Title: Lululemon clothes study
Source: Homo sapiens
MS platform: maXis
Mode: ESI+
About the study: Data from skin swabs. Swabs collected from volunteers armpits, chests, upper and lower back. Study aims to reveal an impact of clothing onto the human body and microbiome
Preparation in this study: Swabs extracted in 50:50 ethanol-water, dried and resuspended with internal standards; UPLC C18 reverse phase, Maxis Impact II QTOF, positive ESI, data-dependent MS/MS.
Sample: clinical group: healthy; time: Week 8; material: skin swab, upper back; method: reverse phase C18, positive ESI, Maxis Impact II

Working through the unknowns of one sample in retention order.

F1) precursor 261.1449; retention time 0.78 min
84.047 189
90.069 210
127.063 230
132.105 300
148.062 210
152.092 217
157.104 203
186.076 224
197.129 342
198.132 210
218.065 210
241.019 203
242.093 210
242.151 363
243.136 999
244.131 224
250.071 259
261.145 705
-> Ion formula probably C11H21N2O5+. A better scan would help confirm this.

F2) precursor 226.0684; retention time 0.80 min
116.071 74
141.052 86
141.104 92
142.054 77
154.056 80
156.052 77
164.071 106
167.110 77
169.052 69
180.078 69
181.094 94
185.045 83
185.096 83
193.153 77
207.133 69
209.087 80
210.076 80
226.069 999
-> Ion formula probably C8H13NNaO5+. This ion alone may not settle the call.

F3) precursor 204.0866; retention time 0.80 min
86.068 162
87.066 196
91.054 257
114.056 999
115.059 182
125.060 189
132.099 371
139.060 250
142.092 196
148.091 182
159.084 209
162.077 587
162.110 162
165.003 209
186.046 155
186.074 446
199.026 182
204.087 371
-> Ion C8H14NO5+, likely [M+H]+ of C8H13NO5; structure open. A better scan would help confirm this.
Peak formulas, by exact mass: 204.087: precursor | 186.074: C8H12NO4+ (loss of H2O) | 162.077: C6H12NO4+ (loss of C2H2O) | 139.060: C4H11O5+ (loss of C4H3N) | 125.060: C7H9O2+ (loss of CH5NO3) | 114.056: C5H8NO2+ (loss of C3H6O3) | 91.054: C7H7+

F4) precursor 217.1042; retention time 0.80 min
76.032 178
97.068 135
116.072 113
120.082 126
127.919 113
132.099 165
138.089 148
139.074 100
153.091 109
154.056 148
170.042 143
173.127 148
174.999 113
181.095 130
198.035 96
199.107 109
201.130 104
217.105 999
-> Fragments with one fitting formula: 116.072 C5H10NO2+. No formula scored well. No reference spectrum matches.

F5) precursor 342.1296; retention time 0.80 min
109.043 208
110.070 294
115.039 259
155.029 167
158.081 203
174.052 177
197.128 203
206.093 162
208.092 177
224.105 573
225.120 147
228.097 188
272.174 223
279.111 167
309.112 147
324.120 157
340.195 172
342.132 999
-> Precursor loses H2O to 324.120. Ranked ion formulas (unconfirmed): C14H20N3O7+ (76% of fragment height). Top candidate: [M+H]+ of C14H19N3O7. Assuming C14H20N3O7+: main product ions: 324.120 C14H18N3O6+, 228.097 C9H14N3O4+, 224.105 C10H14N3O3+, 208.092 C6H14N3O5+, 206.093 C10H12N3O2+, 197.128 C10H17N2O2+, 174.052 C5H8N3O4+, 158.081 C7H12NO3+, 155.029 C2H7N2O6+, 115.039 C5H7O3+, 110.070 C5H8N3+. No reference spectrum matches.

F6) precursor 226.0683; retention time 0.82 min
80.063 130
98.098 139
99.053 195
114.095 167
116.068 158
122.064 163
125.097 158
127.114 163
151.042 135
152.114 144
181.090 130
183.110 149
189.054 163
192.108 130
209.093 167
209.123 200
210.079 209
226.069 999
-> Ion formula probably C8H13NNaO5+. This ion alone may not settle the call. Much of the strong signal is not assigned to this ion.

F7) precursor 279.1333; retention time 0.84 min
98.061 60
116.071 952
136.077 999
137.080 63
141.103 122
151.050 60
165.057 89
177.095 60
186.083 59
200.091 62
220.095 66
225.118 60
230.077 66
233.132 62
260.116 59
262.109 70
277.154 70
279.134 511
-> Tentatively tyrosyl-proline, NC(Cc1ccc(O)cc1)C(=O)N1CCCC1C(=O)O or a related isomer (C14H18N2O4, [M+H]+). Likely class: Carboxylic acids and derivatives.
Chance of each structure for C14H18N2O4 [M+H]+: tyrosyl-proline, NC(Cc1ccc(O)cc1)C(=O)N1CCCC1C(=O)O, p=0.43 | other, p=0.57
Peak formulas, by exact mass: 279.134: precursor | 262.109: C14H16NO4+ (loss of NH3) | 220.095: C12H14NO3+ (loss of C2H5NO) | 200.091: C9H14NO4+ (loss of C5H5N) | 151.050: C7H7N2O2+ | 141.103: C7H13N2O+ | 136.077: C8H10NO+ | 116.071: C5H10NO2+ | 98.061: C5H8NO+

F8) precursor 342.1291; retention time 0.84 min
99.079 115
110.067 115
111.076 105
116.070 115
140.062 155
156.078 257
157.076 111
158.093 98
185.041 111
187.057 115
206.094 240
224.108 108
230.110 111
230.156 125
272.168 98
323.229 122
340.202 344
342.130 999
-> Fragments with one fitting formula: 116.070 C5H10NO2+. No formula scored well. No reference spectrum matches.

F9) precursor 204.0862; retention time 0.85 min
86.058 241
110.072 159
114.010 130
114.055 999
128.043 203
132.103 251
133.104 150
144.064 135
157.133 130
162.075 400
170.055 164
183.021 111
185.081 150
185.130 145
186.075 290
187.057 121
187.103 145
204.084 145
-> Ion C8H14NO5+, likely [M+H]+ of C8H13NO5; structure open. A better scan would help confirm this.
Peak formulas, by exact mass: 186.075: C8H12NO4+ (loss of H2O) | 162.075: C6H12NO4+ (loss of C2H2O) | 144.064: C6H10NO3+ (loss of C2H4O2) | 132.103: C6H14NO2+ (loss of C2O3) | 114.055: C5H8NO2+ (loss of C3H6O3)

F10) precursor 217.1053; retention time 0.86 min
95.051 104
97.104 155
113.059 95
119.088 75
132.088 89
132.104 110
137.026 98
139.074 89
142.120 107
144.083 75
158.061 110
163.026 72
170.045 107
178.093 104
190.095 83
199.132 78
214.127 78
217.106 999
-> Ion formula probably C10H17O5+. A better scan would help confirm this.

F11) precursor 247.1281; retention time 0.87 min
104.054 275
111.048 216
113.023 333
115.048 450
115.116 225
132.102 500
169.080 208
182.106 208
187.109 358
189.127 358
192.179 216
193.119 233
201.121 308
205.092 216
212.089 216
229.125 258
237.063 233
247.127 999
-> Ion formula probably C10H19N2O5+. A better scan would help confirm this.

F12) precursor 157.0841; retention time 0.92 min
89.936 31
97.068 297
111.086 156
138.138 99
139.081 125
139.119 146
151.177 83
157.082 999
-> Ion formula probably C6H14NaO3+. A better scan would help confirm this.

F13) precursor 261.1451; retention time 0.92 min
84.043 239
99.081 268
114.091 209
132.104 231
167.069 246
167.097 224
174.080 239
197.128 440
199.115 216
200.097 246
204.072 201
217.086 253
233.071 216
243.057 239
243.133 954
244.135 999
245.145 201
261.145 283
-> Composition C11H21N2O5+; not identified further. A better scan would help confirm this.

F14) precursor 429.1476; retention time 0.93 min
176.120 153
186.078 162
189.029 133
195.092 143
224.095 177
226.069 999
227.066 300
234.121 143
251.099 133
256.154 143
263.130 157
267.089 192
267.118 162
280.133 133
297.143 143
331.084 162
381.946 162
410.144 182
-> Precursor loses C8H13NO5 to 226.069. Ranked ion formulas (unconfirmed): C22H25N2O5S+ (82% of fragment height); C16H26N2NaO10+ (82% of fragment height). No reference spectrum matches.

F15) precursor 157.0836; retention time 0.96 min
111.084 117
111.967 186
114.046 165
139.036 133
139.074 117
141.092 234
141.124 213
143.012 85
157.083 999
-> Ion formula probably C6H14NaO3+. A better scan would help confirm this.
